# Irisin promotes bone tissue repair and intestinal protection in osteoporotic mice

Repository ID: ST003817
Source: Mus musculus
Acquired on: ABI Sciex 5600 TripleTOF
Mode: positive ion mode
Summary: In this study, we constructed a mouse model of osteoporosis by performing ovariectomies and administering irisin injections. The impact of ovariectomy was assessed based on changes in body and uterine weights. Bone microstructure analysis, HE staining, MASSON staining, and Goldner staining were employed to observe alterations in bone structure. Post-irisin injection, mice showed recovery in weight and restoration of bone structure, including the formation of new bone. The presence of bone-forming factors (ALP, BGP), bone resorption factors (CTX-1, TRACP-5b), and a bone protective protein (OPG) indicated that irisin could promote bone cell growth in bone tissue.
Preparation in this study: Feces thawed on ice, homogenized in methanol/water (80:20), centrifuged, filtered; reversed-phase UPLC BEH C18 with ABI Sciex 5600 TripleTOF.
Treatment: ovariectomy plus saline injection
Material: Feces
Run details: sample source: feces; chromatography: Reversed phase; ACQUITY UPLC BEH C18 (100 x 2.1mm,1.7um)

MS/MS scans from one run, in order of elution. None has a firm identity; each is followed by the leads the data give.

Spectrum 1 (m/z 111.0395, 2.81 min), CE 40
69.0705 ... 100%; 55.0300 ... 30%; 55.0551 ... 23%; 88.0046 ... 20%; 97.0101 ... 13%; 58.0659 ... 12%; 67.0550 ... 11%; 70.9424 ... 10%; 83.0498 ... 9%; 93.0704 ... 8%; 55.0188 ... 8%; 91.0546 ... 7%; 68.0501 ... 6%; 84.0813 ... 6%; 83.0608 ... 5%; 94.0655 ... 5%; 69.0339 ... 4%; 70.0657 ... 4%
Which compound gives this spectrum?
Unassigned. The spectrum may be mixed.

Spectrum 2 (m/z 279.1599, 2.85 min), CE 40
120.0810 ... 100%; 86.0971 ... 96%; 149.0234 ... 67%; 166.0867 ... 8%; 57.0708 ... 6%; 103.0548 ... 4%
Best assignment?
By mass alone: 120.0810 C8H10N+, 86.0971 C5H12N+, 57.0708 C4H9+. The spectrum may be mixed.

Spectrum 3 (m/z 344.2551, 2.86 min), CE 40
86.0971 ... 100% <C5H12N+>; 72.0815 ... 36% <C4H10N+>; 185.1649 ... 35% <C10H21N2O+>; 213.1596 ... 20% <C11H21N2O2+>; 70.0658 ... 8% <C4H8N+>; 84.0813 ... 8% <C5H10N+>; 199.1806 ... 5% <C11H23N2O+>; 69.0706 ... 5% <C5H9+>; 116.0709 ... 5% <C5H10NO2+>; 89.0602 ... 4%; 147.1131 ... 4% <C6H15N2O2+>
What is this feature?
[M+H]+ of C17H33N3O4; a weak lead is Val-Leu-Ile, CCC(C)C(NC(=O)C(CC(C)C)NC(=O)C(N)C(C)C)C(=O)O or something close to it. Likely class: Polypeptides. (p = 0.51).
Structure candidates for C17H33N3O4 [M+H]+, most likely first: Val-Ile-Ile, CCC(C)C(NC(=O)C(NC(=O)C(N)C(C)C)C(C)CC)C(=O)O, p=0.06 | Val-Ile-Leu, CCC(C)C(NC(=O)C(N)C(C)C)C(=O)NC(CC(C)C)C(=O)O, p=0.04 | Val-Leu-Ile, CCC(C)C(NC(=O)C(CC(C)C)NC(=O)C(N)C(C)C)C(=O)O, p=0.03 | not listed, p=0.87

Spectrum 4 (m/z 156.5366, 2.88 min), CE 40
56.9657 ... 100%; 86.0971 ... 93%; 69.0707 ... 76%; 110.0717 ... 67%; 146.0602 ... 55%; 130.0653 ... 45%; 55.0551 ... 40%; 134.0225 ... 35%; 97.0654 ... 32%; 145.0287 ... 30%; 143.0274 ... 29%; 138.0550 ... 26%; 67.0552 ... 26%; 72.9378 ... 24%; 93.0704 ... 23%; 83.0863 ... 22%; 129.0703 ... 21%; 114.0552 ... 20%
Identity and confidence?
No annotation. The spectrum may be mixed.

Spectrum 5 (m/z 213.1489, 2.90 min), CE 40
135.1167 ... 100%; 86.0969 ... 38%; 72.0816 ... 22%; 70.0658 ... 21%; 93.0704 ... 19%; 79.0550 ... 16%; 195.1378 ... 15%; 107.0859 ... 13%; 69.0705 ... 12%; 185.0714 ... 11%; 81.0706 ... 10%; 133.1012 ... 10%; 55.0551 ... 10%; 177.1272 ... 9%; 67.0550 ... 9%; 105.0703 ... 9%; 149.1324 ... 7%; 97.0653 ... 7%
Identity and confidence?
Precursor loses H2O to 195.1378. By mass alone: 149.1324 C11H17+, 135.1167 C10H15+, 107.0859 C8H11+, 97.0653 C6H9O+, 93.0704 C7H9+, 81.0706 C6H9+, 79.0550 C6H7+, 69.0705 C5H9+, 67.0550 C5H7+, 55.0551 C4H7+.

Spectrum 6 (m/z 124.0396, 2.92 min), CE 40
124.0396 ... 100% <C6H6NO2+ precursor>; 80.0502 ... 17% <C5H6N+ (loss of CO2)>; 96.0450 ... 15% <C5H6NO+ (loss of CO)>; 112.0397 ... 3%; 81.0705 ... 2%; 79.0550 ... 2%; 96.0811 ... 1%; 68.0502 ... 1% <C4H6N+ (loss of C2O2)>; 78.0346 ... 1% <C5H4N+ (loss of CH2O2)>; 53.0396 ... 1% <C4H5+ (loss of C2HNO2)>; 55.0550 ... 1%; 81.0580 ... 1%; 83.0497 ... 1%; 67.0550 ... 1%
Identity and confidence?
[M+H]+ of C6H5NO2; best candidate, uncertain: nicotinic acid, O=C(O)c1cccnc1. Likely class: Pyridines and derivatives. (p = 0.58).
Structure candidates for C6H5NO2 [M+H]+, most likely first: nicotinic acid, O=C(O)c1cccnc1, p=0.58 | Isonicotinic acid, O=C(O)c1ccncc1, p=0.07 | 1,4-dihydrofuro[3,4-b]pyrrol-6-one, O=C1OCc2cc[nH]c21, p=0.03 | not listed, p=0.32

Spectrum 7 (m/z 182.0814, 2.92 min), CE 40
136.0761 ... 100% <C8H10NO+ (loss of CH2O2)>; 164.0711 ... 68% <C9H10NO2+ (loss of H2O)>; 105.0339 ... 31% <C7H5O+ (loss of C2H7NO2)>; 139.0739 ... 27%; 113.9641 ... 15%; 126.0664 ... 14%; 140.0818 ... 6%; 95.0495 ... 6% <C6H7O+ (loss of C3H5NO2)>; 124.0507 ... 5%; 131.9746 ... 5%; 72.9378 ... 5%; 140.0708 ... 5% <C7H10NO2+ (loss of C2H2O)>; 137.0795 ... 4%
Annotation?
Ion C9H12NO3+, likely [M+H]+ of C9H11NO3; structure open. (p = 0.86) The spectrum may be mixed.

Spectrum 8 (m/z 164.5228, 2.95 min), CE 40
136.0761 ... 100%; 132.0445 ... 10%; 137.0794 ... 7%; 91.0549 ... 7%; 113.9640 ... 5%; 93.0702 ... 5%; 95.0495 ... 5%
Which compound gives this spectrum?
Not annotated. The spectrum may be mixed.
